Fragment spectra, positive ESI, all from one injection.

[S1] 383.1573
202.0391 100
184.0296 87
220.0486 47
157.0630 32 C6H9N2O3+
115.0504 30 C4H7N2O2+
216.0652 29 C12H10NO3+
165.0560 26 C9H9O3+
156.0350 19
136.0759 19 C8H10NO+
283.0972 18
110.0723 14 C5H8N3+
185.0317 14
138.0234 13
174.0444 12
167.0440 12 C7H7N2O3+
182.0801 10
174.0898 10
237.0896 10 C11H13N2O4+
Annotation: Tentatively Ser-Asn-Tyr, NC(=O)CC(NC(=O)C(N)CO)C(=O)NC(Cc1ccc(O)cc1)C(=O)O or a related isomer (C16H22N4O7, [M+H]+). This scan alone may not settle the call. Confidence 0.62. Retention time: 0.7 min.
Chance of each structure for C16H22N4O7 [M+H]+: Ser-Asn-Tyr, NC(=O)CC(NC(=O)C(N)CO)C(=O)NC(Cc1ccc(O)cc1)C(=O)O 0.62; other 0.38

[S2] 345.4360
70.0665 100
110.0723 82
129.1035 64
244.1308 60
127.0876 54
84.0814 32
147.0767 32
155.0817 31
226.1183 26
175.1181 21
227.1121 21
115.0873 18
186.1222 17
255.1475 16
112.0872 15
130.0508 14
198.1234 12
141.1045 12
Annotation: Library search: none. No confident formula. Low-mass fragments fit 141.1045 C7H13N2O+, 115.0873 C5H11N2O+, 84.0814 C5H10N+, 70.0665 C4H8N+. Retention time: 0.8 min.

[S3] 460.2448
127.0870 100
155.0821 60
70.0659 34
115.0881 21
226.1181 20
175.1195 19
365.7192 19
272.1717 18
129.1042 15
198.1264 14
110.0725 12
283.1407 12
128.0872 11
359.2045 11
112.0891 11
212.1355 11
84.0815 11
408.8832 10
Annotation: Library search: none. No confident formula. Low-mass fragments fit 115.0881 C5H11N2O+, 84.0815 C5H10N+, 70.0659 C4H8N+. Retention time: 0.8 min.

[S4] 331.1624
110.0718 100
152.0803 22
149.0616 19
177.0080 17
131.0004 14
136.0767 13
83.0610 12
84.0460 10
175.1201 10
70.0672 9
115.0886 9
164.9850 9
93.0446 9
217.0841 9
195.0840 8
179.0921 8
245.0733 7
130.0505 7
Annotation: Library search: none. No confident formula. Low-mass fragments fit 115.0886 C5H11N2O+, 84.0460 C4H6NO+, 70.0672 C4H8N+. Retention time: 0.8 min.

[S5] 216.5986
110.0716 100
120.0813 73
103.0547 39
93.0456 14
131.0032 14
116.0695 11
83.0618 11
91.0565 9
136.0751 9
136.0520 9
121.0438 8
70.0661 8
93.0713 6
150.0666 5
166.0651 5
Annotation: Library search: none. No confident formula. Retention time: 0.9 min.

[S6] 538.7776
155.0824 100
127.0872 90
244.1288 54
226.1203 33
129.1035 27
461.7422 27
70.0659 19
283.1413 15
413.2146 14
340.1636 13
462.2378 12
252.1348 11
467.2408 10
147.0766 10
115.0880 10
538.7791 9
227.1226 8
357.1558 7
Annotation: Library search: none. No confident formula. Low-mass fragments fit 115.0880 C5H11N2O+, 70.0659 C4H8N+. Retention time: 0.9 min.

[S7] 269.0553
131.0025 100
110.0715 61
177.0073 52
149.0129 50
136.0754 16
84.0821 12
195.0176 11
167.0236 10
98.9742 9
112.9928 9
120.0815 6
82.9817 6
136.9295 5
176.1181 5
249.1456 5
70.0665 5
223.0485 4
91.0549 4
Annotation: Likely metal adduct ion. Confidence 0.70. Retention time: 0.9 min.

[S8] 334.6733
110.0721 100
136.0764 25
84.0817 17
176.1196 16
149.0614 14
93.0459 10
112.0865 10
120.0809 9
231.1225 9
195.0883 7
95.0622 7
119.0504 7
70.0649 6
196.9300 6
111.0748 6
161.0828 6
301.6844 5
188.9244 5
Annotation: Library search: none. No confident formula. Low-mass fragments fit 95.0622 C5H7N2+, 84.0817 C5H10N+, 70.0649 C4H8N+. Retention time: 1.0 min.

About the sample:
Source: Homo sapiens
Instrument: maXis
Preparation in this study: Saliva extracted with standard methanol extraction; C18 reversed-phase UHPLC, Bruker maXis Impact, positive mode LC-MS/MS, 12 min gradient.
Extract: methanol
Material: saliva
Time: time point 6
Data set: SEED - Saliva Metabolomics
Keywords: SEED, Saliva
